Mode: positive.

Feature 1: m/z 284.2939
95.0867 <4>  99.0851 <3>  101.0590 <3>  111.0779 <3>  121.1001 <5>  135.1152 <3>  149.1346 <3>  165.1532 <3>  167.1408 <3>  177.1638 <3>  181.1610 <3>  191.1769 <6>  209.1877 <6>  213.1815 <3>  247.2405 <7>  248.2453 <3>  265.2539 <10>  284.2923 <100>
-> Tentative composition C18H38NO+. RT 7.8 min.

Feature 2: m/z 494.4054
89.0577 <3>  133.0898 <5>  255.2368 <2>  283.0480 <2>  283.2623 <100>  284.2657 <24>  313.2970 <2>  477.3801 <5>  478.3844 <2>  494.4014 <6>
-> Ion formula C26H56NO7+; adduct and structure open. Much of the strong signal is not assigned to this ion. RT 7.6 min.

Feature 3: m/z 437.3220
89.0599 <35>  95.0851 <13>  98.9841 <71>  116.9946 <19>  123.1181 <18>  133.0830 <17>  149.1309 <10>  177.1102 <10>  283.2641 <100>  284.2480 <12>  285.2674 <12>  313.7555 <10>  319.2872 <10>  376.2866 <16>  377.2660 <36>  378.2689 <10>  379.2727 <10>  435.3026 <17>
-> By mass alone: 95.0851 C7H11+, 89.0599 C4H9O2+. No formula scored well. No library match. RT 7.5 min.

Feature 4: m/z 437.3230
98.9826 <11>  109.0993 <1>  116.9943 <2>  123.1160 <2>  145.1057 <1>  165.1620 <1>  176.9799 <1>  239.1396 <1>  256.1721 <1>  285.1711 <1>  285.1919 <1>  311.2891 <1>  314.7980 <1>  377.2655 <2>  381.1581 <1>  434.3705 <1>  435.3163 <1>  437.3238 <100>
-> Tentative composition C24H46NaO5+. This ion alone may not settle the call. RT 7.7 min.

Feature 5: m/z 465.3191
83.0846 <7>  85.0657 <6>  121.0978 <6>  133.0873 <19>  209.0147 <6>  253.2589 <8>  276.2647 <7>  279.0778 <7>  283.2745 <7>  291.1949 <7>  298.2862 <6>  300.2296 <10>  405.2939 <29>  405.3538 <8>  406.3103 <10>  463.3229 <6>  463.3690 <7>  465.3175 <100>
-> Tentative composition C27H45O6+. A better scan would help confirm this. RT 7.7 min.

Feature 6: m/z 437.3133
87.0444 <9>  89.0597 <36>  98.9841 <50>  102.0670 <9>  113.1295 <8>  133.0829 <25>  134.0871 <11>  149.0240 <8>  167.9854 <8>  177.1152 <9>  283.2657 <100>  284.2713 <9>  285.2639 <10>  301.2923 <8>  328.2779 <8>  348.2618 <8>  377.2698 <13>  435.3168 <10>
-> Tentative composition C28H41N2O2+. A better scan would help confirm this. RT 7.4 min.

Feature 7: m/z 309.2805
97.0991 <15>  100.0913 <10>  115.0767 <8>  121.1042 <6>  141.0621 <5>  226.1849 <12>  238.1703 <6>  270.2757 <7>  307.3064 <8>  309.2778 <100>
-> Tentative composition C20H37O2+. A better scan would help confirm this. RT 7.8 min.

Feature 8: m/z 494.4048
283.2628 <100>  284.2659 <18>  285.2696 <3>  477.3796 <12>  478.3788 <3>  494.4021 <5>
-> Ion formula C26H56NO7+; adduct and structure open. Much of the strong signal is not assigned to this ion. RT 7.6 min.

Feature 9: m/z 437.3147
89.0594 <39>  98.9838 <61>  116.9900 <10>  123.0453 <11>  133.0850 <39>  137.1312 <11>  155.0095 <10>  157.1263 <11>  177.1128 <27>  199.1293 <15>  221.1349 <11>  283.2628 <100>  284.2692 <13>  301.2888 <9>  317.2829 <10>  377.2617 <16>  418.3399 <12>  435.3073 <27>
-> Tentative composition C28H41N2O2+. A better scan would help confirm this. RT 7.4 min.

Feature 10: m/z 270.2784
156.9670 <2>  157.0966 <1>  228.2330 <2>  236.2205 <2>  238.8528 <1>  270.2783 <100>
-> Tentative composition C17H36NO+. RT 7.6 min.

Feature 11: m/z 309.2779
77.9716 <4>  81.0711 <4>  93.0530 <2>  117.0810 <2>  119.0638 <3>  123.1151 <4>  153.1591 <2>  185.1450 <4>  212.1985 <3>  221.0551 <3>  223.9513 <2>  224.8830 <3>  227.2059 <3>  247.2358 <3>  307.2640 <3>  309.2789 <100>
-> Tentative composition C20H37O2+. A better scan would help confirm this. RT 7.8 min.

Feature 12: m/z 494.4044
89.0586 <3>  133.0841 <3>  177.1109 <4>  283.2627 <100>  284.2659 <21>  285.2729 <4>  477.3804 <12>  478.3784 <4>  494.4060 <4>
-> Ion formula C26H56NO7+; adduct and structure open. Much of the strong signal is not assigned to this ion. RT 7.7 min.

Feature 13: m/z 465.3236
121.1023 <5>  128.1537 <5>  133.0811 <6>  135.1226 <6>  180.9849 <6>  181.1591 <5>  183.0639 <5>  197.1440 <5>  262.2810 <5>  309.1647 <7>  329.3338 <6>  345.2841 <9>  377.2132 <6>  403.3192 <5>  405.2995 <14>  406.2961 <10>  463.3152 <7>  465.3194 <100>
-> Tentative composition C27H45O6+. A better scan would help confirm this. RT 7.8 min.

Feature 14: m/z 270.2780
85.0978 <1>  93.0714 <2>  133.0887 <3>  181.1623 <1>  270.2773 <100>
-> Ion formula C17H36NO+; adduct and structure open. A better scan would help confirm this. RT 7.7 min.

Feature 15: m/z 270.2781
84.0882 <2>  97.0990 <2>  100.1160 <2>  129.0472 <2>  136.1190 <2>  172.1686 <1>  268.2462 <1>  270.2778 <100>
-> Tentative composition C17H36NO+. A better scan would help confirm this. RT 7.7 min.

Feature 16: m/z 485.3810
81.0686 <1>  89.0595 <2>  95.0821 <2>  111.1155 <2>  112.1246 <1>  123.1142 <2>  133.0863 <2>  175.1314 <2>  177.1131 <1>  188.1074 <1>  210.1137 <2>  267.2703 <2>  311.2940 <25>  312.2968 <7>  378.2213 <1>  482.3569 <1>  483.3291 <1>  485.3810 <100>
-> Tentative composition C28H53O6+. A better scan would help confirm this. RT 7.9 min.
Structure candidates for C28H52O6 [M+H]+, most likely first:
C=C(C)C(=O)OCCOCCOCCOC(=O)CCCCCCCCCCCCCCCCC (15%)
something else (85%)
Peak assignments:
485.3810 C28H53O6+ precursor
311.2940 C20H39O2+

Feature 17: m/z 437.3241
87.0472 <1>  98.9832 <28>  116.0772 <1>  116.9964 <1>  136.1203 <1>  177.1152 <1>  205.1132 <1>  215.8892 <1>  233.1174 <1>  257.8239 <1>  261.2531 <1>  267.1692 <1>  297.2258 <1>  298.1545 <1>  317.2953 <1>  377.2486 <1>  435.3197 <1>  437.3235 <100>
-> Tentative composition C24H46NaO5+. This ion alone may not settle the call. RT 7.8 min.

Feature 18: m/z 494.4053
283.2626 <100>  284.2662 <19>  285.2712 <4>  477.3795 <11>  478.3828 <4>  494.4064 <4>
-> Ion formula C26H56NO7+; adduct and structure open. Much of the strong signal is not assigned to this ion. RT 7.6 min.

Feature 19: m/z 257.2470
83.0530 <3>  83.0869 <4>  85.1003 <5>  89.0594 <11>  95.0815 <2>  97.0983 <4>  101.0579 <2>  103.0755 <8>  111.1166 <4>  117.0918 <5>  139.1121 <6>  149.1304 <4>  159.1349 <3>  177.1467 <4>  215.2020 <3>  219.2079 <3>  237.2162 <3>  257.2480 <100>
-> Ion formula C16H33O2+; adduct and structure open. RT 7.6 min.

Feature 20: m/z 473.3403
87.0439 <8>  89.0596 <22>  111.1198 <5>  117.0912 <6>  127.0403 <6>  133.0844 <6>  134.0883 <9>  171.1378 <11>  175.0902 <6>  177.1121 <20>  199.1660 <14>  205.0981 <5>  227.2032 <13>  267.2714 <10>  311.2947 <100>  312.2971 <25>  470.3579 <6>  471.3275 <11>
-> Tentatively Phylloquinone, CC(=CCC1=C(C)C(=O)c2ccccc2C1=O)CCCC(C)CCCC(C)CCCC(C)C or a related isomer (C31H46O2, [M+Na]+). A better scan would help confirm this. RT 7.9 min.
Structure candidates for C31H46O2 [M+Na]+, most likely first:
Phylloquinone, CC(=CCC1=C(C)C(=O)c2ccccc2C1=O)CCCC(C)CCCC(C)CCCC(C)C (51%)
something else (49%)
Peak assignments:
311.2947 C20H39O2+
171.1378 C10H19O2+
117.0912 C6H13O2+
87.0439 C4H7O2+

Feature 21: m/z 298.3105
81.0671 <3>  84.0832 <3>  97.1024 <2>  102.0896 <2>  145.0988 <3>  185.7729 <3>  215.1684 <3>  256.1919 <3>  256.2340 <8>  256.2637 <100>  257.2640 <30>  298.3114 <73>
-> C19H40NO+; most likely C19H39NO as [M+H]+. No structure assigned. A better scan would help confirm this. RT 7.9 min.
Peak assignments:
298.3114 C19H40NO+ precursor
256.2637 C16H34NO+ loss of C3H6

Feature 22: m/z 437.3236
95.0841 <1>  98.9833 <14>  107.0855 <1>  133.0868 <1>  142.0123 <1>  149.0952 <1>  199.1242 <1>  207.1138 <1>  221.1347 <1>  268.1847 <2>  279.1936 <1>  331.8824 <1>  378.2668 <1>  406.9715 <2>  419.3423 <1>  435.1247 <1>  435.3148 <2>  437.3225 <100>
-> Tentative composition C24H46NaO5+. This ion alone may not settle the call. RT 7.7 min.
Peak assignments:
437.3225 C24H46NaO5+ precursor
279.1936 C15H28NaO3+
149.0952 C10H13O+
107.0855 C8H11+

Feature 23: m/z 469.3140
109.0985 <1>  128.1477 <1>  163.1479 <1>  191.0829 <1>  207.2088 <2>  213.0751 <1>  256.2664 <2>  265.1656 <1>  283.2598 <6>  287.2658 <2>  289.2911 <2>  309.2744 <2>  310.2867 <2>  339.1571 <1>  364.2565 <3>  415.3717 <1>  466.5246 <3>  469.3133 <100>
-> Tentative composition C24H46NaO7+. This ion alone may not settle the call. RT 7.6 min.

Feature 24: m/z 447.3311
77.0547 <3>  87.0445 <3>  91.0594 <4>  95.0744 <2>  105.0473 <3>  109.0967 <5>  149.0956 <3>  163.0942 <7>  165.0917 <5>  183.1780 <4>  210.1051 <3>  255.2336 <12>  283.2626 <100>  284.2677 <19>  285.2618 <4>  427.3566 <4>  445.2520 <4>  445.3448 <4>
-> Tentative composition C24H47O7+. This ion alone may not settle the call. RT 7.6 min.
Peak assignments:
283.2626 C18H35O2+
165.0917 C10H13O2+

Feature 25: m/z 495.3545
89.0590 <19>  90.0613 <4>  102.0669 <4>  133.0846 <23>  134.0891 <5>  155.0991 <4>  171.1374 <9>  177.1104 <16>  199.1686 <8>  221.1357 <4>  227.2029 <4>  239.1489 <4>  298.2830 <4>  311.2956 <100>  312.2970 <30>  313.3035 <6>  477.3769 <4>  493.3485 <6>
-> Tentative composition C24H52N2O6P+. A better scan would help confirm this. RT 7.9 min.
Peak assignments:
311.2956 C20H39O2+
199.1686 C12H23O2+
171.1374 C10H19O2+

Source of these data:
Organism: Homo sapiens
MS platform: maXis impact HD
Sample: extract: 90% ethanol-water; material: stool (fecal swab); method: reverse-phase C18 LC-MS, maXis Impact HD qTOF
Study: American Gut Phase 1 - Metabolomics
Tags: human, stool, fecal, metabolome
